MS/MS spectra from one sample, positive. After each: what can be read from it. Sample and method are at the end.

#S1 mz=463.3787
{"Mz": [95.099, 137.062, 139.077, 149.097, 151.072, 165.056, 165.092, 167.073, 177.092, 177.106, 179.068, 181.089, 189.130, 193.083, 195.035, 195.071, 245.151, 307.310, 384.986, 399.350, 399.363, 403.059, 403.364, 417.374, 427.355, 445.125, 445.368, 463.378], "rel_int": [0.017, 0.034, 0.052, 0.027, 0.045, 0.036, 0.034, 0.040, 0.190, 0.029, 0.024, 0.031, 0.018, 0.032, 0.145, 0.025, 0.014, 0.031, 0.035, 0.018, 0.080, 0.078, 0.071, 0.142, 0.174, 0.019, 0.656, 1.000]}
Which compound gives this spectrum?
Best ion formula, uncertain: C29H51O4+. This ion alone may not settle the call. Confidence 0.83. RT 321 s.
Peak assignments: 463.378 C29H51O4+ precursor | 445.368 C29H49O3+ | 427.355 C29H47O2+ | 417.374 C28H49O2+ | 399.363 C28H47O+ | 177.092 C11H13O2+ | 165.056 C9H9O3+

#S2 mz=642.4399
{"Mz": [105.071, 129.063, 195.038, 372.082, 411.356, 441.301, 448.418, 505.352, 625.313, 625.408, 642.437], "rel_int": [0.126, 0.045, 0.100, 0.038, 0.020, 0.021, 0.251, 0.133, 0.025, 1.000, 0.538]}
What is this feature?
Best ion formula, uncertain: C38H60NO7+. Confidence 0.51. RT 300 s.
Peak assignments: 642.437 C38H60NO7+ precursor | 625.408 C38H57O7+ | 505.352 C30H49O6+ | 448.418 C29H54NO2+

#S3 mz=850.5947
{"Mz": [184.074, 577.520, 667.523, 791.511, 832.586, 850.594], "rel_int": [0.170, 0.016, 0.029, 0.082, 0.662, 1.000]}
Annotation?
Probably PC 40:6;O, C48H84NO9P, as [M+H]+. Confidence 0.85. RT 313 s.
Peak assignments: 850.594 C48H85NO9P+ precursor | 832.586 C48H83NO8P+ | 667.523 C43H72O3P+ | 184.074 C5H15NO4P+

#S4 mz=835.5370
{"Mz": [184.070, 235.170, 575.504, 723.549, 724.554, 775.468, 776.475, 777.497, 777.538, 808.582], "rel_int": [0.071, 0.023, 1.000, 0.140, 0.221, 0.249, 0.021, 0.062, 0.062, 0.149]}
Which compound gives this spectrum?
Best ion formula, uncertain: C43H80O13P+. This ion alone may not settle the call. Confidence 0.77. RT 317 s.
Peak assignments: 575.504 C37H67O4+

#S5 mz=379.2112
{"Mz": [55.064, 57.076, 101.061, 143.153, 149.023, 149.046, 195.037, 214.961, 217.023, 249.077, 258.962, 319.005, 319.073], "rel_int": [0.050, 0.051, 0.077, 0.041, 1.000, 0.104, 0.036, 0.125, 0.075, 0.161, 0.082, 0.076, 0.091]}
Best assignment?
Candidate ion formulas, none certain: C21H31O6+, score 0.11. RT 303 s.

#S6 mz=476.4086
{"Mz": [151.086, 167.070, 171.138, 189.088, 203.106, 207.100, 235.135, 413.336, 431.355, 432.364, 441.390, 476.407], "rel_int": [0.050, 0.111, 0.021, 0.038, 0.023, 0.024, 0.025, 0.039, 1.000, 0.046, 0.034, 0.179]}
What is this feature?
Candidate ion formulas, none certain: C30H54NO3+, score 0.44. RT 326 s.

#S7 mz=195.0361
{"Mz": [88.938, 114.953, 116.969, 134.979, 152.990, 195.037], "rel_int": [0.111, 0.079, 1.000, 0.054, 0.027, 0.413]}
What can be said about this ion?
Likely inorganic or metal-containing ion. Confidence 0.80. RT 326 s.

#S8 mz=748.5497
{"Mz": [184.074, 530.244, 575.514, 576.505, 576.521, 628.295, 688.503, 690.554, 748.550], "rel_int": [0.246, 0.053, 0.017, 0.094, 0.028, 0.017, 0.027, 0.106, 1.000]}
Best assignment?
Likely formula C40H78NO9P ([M+H]+, ion C40H79NO9P+). Likely class: Glycerophospholipids. Confidence 0.74. RT 325 s.
Peak assignments: 748.550 C40H79NO9P+ precursor | 576.521 C33H70NO6+ | 575.514 C34H72O4P+ | 184.074 C5H15NO4P+

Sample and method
Species named by the depositors: Homo sapiens/Rattus norvegicus
Method: QTOF positive mode
Study: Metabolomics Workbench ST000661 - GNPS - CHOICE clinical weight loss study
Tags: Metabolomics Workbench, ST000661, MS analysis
